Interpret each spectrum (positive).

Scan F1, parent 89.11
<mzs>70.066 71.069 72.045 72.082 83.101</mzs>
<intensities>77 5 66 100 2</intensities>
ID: Small ions: 72.082 C4H10N+. Formula: undetermined. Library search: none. tR 1434 s.

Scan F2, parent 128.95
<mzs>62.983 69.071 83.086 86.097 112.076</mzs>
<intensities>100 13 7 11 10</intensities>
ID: Formula: undetermined. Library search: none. tR 1452 s.

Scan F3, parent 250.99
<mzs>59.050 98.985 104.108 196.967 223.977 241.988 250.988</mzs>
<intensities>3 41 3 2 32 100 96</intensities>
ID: Reads as inorganic or metal-containing ion. Confidence 0.80. tR 1436 s.

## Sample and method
Organism or sample type: Mycobacterium_sp
Mass spectrometer: Q Exactive
Study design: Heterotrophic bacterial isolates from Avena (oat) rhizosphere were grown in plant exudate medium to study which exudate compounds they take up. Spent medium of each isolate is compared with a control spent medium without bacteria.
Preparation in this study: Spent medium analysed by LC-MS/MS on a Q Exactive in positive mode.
This injection: treatment: bacterial isolate incubation in plant exudates; material: spent medium; method: Q Exactive, positive mode, LC-MS/MS; strain: URHB0044
Data set: Avena isolates exudates uptake
